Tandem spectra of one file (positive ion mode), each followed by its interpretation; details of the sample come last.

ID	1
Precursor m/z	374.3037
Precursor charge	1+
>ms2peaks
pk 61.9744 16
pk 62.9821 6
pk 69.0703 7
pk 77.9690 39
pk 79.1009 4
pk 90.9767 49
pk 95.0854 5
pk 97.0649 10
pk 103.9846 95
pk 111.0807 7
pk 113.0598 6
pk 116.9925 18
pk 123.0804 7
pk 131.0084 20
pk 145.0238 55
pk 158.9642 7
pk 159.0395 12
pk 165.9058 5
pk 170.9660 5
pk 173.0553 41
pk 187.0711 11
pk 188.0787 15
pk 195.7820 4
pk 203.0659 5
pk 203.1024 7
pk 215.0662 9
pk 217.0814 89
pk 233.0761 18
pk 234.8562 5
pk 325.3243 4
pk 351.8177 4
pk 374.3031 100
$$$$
Composition C22H41NNaO2+; not identified further. This ion alone may not settle the call. Much of the strong signal is not assigned to this ion. RT 6.3 min.

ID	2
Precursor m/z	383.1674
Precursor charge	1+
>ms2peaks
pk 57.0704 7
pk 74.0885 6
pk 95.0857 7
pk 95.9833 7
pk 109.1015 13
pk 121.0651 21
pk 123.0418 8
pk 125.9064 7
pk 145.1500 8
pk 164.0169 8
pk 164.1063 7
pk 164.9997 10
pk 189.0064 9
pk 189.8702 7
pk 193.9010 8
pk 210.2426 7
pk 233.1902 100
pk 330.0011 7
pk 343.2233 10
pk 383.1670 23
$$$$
Fragments with one fitting formula: 121.0651 C8H9O+, 109.1015 C8H13+, 95.0857 C7H11+, 57.0704 C4H9+. Formula: undetermined. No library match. RT 6.5 min.

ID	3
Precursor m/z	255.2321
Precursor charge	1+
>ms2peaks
pk 55.0548 33 (C4H7+)
pk 57.0704 59 (C4H9+)
pk 67.0546 12 (C5H7+)
pk 69.0702 68 (C5H9+)
pk 71.0858 43 (C5H11+)
pk 79.0544 11 (C6H7+)
pk 81.0702 38 (C6H9+)
pk 83.0857 55 (C6H11+)
pk 85.1013 17 (C6H13+)
pk 88.0758 19
pk 91.8878 10
pk 93.0699 23 (C7H9+)
pk 95.0856 39 (C7H11+)
pk 97.0649 27 (C6H9O+)
pk 97.1013 40 (C7H13+)
pk 102.0916 9
pk 107.0857 29 (C8H11+)
pk 109.1013 19 (C8H13+)
pk 111.0806 18 (C7H11O+)
pk 111.1170 13 (C8H15+)
pk 121.1014 35 (C9H13+)
pk 123.0804 9 (C8H11O+)
pk 123.1171 14 (C9H15+)
pk 125.0964 14 (C8H13O+)
pk 135.1172 38 (C10H15+)
pk 137.0963 9 (C9H13O+)
pk 137.1329 12 (C10H17+)
pk 139.1121 17 (C9H15O+)
pk 149.1327 32
pk 153.1274 8 (C10H17O+)
pk 163.1483 17
pk 167.0857 100
pk 168.0890 8
pk 177.1640 9 (C13H21+ (C3H10O2 lost))
pk 219.2107 39 (C16H27+ (2 H2O lost))
pk 237.2215 16 (C16H29O+ (H2O lost))
$$$$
Composition C16H31O2+; not identified further. Likely class: Fatty Acyls. RT 6.5 min.

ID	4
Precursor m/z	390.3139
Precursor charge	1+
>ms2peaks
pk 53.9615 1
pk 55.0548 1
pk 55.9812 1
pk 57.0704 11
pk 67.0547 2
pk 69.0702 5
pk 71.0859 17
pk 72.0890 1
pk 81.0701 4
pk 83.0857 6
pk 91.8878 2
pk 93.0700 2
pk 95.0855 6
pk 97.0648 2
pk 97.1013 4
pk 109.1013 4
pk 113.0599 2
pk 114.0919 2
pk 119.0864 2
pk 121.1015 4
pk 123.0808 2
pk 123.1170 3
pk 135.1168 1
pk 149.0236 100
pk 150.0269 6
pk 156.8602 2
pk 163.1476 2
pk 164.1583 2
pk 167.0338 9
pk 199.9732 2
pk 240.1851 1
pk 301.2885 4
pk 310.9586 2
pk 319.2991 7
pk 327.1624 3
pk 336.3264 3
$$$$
Fragments with one fitting formula: 95.0855 C7H11+, 83.0857 C6H11+, 71.0859 C5H11+, 57.0704 C4H9+. Formula: undetermined. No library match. RT 6.5 min.

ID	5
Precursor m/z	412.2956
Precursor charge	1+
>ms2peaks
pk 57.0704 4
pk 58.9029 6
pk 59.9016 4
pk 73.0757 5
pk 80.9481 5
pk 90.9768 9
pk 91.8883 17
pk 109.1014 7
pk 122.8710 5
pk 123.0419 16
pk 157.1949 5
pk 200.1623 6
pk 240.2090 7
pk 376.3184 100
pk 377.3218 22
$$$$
Losses from the precursor: HCl to 376.3184. Fragments with one fitting formula: 109.1014 C8H13+. Formula: undetermined. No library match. RT 6.5 min.

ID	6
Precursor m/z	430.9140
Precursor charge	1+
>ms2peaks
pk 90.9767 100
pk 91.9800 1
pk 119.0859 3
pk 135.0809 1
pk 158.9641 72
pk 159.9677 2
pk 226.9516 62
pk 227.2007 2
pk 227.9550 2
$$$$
Probably not a sample metabolite as such: salt cluster ion, C6H6O12Na7+. RT 6.5 min.

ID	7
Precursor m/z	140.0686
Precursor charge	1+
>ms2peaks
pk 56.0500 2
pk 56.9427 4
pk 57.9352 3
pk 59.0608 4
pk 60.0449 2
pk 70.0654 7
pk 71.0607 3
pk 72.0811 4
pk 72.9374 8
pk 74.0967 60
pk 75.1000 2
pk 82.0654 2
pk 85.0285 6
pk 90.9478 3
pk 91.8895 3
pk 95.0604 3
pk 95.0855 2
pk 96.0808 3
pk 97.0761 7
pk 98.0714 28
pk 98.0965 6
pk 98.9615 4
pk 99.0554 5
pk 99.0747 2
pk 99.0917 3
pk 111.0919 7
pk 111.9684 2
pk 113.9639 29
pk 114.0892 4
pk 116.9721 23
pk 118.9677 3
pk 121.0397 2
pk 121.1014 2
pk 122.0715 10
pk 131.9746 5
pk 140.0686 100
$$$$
Fragments with one fitting formula: 99.0554 C4H7N2O+, 98.0714 C4H8N3+, 95.0604 C5H7N2+, 72.0811 C4H10N+, 70.0654 C4H8N+, 59.0608 C2H7N2+. Formula: undetermined. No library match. RT 6.5 min.

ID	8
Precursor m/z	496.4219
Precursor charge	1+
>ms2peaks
pk 61.9832 5
pk 66.9198 5
pk 89.0598 100
pk 90.0632 6
pk 90.9768 14
pk 91.8889 9
pk 133.0864 57
pk 177.1125 18
pk 195.1238 9 (C8H19O5+)
pk 245.0416 6
pk 283.1754 57 (C12H27O7+)
pk 433.0999 7
pk 452.7769 6
$$$$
Ion C26H58NO7+, likely [M+NH4]+ of C26H54O7; structure open. Likely class: Organooxygen compounds. RT 6.5 min.
Candidates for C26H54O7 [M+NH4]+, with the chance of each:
- 30% 3,6,9,12,15,18-Hexaoxadotriacontan-1-ol, CCCCCCCCCCCCCCOCCOCCOCCOCCOCCOCCO
- 7% CCCCCCCCCCCCC(C)OCCOCCOCCOCCOCCOCCO (in silico)
- 63% other

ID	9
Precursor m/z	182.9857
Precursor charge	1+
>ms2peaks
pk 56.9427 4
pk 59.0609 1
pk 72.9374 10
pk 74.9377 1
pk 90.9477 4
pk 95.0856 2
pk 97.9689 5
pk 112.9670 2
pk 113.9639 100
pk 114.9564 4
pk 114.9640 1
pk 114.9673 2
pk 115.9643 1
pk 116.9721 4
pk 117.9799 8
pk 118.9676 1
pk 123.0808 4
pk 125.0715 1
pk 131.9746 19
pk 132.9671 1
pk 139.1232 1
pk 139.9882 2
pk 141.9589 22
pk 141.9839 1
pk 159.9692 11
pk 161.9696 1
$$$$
Reads as inorganic or metal-containing ion. RT 6.5 min.

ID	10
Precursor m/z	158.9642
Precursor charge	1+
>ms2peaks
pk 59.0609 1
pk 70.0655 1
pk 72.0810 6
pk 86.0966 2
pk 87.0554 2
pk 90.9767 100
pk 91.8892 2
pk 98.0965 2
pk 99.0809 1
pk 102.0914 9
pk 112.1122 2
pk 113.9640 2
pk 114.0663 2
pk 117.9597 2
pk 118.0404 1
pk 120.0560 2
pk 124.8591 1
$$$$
Reads as inorganic or metal-containing ion. A better scan would help confirm this. RT 6.5 min.

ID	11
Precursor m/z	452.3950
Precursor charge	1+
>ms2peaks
pk 57.0339 1
pk 57.0704 2
pk 69.0702 2
pk 71.0860 2
pk 71.9901 1
pk 77.0278 2
pk 81.0701 2
pk 84.9828 1
pk 85.1013 2
pk 89.0598 100
pk 90.0632 5
pk 95.0855 2
pk 97.0648 2
pk 97.1010 1
pk 98.0579 1
pk 99.0441 2
pk 99.0805 1
pk 101.0596 1
pk 107.0704 1
pk 109.1013 1
pk 119.0860 1
pk 133.0862 67
pk 134.0898 5
pk 151.0964 7 (C6H15O4+)
pk 172.8808 1
pk 177.1126 9
pk 195.1229 3
pk 239.1489 69 (C10H23O6+)
pk 240.1523 9
pk 291.2698 1
pk 331.6958 1
pk 335.6682 1
pk 373.0859 1
pk 389.3419 2
pk 417.3730 2
pk 432.7908 1
$$$$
[M+NH4]+ of C24H50O6; probably CCCCCCCCCCCCCCOCCOCCOCCOCCOCCO or a near isomer. Likely class: Organooxygen compounds. RT 6.5 min.
Candidates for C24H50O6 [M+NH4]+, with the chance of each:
- 73% CCCCCCCCCCCCCCOCCOCCOCCOCCOCCO
- 27% other

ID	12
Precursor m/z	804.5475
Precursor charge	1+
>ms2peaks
pk 55.0547 8 (C4H7+)
pk 59.0496 7 (C3H7O+)
pk 67.0546 9 (C5H7+)
pk 69.0339 4
pk 69.0702 35 (C5H9+)
pk 79.0544 4
pk 81.0700 4 (C6H9+)
pk 83.0857 10 (C6H11+)
pk 93.0700 7 (C7H9+)
pk 97.1012 32 (C7H13+)
pk 107.0858 14 (C8H11+)
pk 109.0649 3
pk 125.0964 56 (C8H13O+)
pk 126.0995 4
pk 133.0861 4 (C6H13O3+)
pk 135.0806 4 (C9H11O+)
pk 143.1070 3
pk 153.0912 13 (C9H13O2+)
pk 153.1274 3
pk 161.1329 4
pk 171.1017 29 (C9H15O3+)
pk 172.1051 4
pk 189.1126 57 (C9H17O4+)
pk 190.1157 4
pk 221.1537 18 (C14H21O2+)
pk 225.0867 3
pk 239.1642 17 (C14H23O3+)
pk 240.1681 4
pk 257.1749 100 (C14H25O4+)
pk 258.1783 16
pk 343.2479 32 (C19H35O5+)
pk 409.2573 6
pk 427.2693 25 (C23H39O7+)
pk 428.2729 4
pk 513.3442 16 (C28H49O8+)
pk 514.3471 5
$$$$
Ion C42H78NO13+, likely [M+NH4]+ of C42H74O13; structure open. RT 6.6 min.

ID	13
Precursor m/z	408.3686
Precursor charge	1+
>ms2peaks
pk 57.0704 4 (C4H9+)
pk 58.9706 1
pk 71.0858 4
pk 87.0444 2
pk 89.0598 95
pk 90.0631 4
pk 95.0855 2
pk 97.0649 1
pk 99.9011 1
pk 104.1252 1
pk 107.0703 7 (C4H11O3+)
pk 126.9852 1
pk 133.0863 49
pk 134.0896 3
pk 135.9538 1
pk 146.9010 1
pk 151.0968 10 (C6H15O4+)
pk 177.1123 9
pk 195.1233 100 (C8H19O5+)
pk 196.1266 9
pk 230.0889 2
pk 258.0191 2
pk 262.9618 2
pk 265.2569 2
pk 392.7649 2
pk 397.0153 2
pk 397.9106 1
$$$$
[M+NH4]+ of C22H46O5; a weak lead is 2-[2-[2-(2-tetradecoxyethoxy)ethoxy]ethoxy]ethanol, CCCCCCCCCCCCCCOCCOCCOCCOCCO or something close to it. RT 6.6 min.
Candidates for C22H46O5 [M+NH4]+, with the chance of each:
- 63% 2-[2-[2-(2-tetradecoxyethoxy)ethoxy]ethoxy]ethanol, CCCCCCCCCCCCCCOCCOCCOCCOCCO
- 37% other

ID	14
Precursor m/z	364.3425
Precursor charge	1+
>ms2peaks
pk 57.0703 2
pk 71.0858 2
pk 83.0492 1
pk 85.0762 1
pk 89.0598 82
pk 90.0631 4
pk 90.9766 5
pk 97.0648 1
pk 107.0704 3
pk 133.0863 13
pk 151.0967 100 (C6H15O4+)
pk 152.1000 7
pk 158.9641 2
pk 325.2124 1
$$$$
[M+NH4]+ of C20H42O4; a weak lead is 2-[2-(2-tetradecoxyethoxy)ethoxy]ethanol, CCCCCCCCCCCCCCOCCOCCOCCO or something close to it. Likely class: Organooxygen compounds. RT 6.6 min.
Candidates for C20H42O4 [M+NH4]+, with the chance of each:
- 52% 2-[2-(2-tetradecoxyethoxy)ethoxy]ethanol, CCCCCCCCCCCCCCOCCOCCOCCO
- 5% 2-[2-(2-tetradecan-2-yloxyethoxy)ethoxy]ethanol, CCCCCCCCCCCCC(C)OCCOCCOCCO
- 43% other

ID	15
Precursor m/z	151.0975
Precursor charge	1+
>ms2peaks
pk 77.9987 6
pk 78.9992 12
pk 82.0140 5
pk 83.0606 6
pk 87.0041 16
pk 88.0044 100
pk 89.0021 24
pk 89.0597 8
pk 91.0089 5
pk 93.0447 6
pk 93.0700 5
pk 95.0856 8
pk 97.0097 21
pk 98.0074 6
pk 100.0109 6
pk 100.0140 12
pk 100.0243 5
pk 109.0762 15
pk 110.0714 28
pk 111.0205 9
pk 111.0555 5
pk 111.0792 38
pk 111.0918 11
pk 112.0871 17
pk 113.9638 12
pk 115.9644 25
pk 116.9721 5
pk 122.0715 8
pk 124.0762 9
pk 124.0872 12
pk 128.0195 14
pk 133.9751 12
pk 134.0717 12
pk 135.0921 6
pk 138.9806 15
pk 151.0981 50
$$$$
Composition C7H11N4+; not identified further. A better scan would help confirm this. Much of the strong signal is not assigned to this ion. RT 6.6 min.

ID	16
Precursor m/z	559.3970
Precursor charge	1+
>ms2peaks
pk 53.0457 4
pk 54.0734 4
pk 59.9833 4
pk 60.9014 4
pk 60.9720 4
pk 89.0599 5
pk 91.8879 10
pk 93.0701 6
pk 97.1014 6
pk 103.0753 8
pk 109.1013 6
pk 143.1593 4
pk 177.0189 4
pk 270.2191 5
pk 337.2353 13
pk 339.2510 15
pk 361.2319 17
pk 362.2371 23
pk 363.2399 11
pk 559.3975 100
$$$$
Fragments with one fitting formula: 109.1013 C8H13+, 103.0753 C5H11O2+, 97.1014 C7H13+, 93.0701 C7H9+, 89.0599 C4H9O2+. Formula: undetermined. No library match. RT 6.6 min.

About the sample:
Sample origin: Homo sapiens
Mass spectrometer: Q Exactive
Study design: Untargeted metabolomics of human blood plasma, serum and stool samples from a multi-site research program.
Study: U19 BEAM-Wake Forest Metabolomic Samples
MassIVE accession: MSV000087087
